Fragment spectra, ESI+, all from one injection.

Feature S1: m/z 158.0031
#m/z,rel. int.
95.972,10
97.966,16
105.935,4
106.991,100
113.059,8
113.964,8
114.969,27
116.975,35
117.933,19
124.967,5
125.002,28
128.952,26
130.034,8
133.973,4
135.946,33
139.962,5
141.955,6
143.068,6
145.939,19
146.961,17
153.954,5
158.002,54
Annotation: Reads as inorganic or metal-containing ion. A better scan would help confirm this. RT = 0.6 min

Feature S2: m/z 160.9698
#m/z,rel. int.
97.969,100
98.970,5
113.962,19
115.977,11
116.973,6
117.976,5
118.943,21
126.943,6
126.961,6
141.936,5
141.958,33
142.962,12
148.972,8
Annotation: Reads as inorganic or metal-containing ion. RT = 0.8 min

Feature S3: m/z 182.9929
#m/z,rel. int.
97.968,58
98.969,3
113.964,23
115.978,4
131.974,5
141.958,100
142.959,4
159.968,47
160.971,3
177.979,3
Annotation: Reads as inorganic or metal-containing ion. RT = 0.9 min

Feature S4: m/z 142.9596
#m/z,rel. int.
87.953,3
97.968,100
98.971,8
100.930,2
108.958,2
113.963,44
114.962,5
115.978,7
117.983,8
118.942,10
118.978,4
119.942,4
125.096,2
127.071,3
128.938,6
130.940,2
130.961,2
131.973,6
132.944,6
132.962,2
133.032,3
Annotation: Reads as inorganic or metal-containing ion. RT = 0.6 min

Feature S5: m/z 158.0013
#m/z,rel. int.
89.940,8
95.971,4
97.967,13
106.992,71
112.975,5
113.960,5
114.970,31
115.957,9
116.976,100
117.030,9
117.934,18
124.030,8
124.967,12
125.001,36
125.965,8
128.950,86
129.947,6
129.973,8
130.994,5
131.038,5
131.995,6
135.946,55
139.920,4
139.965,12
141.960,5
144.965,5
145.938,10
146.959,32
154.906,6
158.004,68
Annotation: Reads as inorganic or metal-containing ion. RT = 0.8 min

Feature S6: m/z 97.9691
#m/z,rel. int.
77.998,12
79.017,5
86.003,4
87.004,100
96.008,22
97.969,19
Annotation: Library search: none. No formula scored well. RT = 0.7 min

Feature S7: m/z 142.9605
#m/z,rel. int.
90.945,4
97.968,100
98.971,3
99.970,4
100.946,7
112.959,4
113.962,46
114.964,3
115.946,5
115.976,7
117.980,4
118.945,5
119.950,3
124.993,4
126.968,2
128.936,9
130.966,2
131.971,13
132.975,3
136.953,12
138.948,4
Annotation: Reads as inorganic or metal-containing ion. RT = 0.5 min

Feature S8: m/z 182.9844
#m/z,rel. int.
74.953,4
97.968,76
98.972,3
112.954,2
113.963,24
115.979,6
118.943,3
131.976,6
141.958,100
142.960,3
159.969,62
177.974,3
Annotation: Reads as inorganic or metal-containing ion. RT = 0.7 min

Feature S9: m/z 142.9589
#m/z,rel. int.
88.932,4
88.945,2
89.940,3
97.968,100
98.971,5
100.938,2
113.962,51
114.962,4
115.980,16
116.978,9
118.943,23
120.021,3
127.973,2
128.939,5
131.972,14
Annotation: Reads as inorganic or metal-containing ion. RT = 0.6 min

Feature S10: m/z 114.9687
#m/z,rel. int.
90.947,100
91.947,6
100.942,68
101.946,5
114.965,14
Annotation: Reads as inorganic or metal-containing ion. RT = 0.7 min

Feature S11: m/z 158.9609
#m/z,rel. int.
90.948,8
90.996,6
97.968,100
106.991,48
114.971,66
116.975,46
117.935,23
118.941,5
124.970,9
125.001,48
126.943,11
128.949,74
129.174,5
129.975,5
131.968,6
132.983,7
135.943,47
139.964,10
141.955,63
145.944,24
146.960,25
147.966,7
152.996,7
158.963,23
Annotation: Reads as inorganic or metal-containing ion. RT = 0.6 min

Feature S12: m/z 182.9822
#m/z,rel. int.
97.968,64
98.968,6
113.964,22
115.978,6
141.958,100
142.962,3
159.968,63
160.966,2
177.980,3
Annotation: Reads as inorganic or metal-containing ion. RT = 0.8 min

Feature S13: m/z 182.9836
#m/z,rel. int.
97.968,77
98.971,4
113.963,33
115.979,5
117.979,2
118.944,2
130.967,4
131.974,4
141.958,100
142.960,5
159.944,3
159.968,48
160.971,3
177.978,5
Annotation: Reads as inorganic or metal-containing ion. RT = 0.9 min

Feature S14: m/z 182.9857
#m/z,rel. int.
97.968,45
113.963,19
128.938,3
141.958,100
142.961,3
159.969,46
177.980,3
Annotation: Reads as inorganic or metal-containing ion. RT = 0.6 min

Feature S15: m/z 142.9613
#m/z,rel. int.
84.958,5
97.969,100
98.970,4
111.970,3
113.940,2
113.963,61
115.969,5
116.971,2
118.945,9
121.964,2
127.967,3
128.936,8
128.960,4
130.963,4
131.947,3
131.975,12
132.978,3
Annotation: Reads as inorganic or metal-containing ion. RT = 0.6 min

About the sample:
Organism listed for the study: Homo sapiens
Mass spectrometer: maXis
Preparation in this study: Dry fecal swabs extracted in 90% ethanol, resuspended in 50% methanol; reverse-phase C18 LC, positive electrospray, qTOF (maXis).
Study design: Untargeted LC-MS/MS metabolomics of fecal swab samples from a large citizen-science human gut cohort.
Title: AmericanGut3K dataset
MassIVE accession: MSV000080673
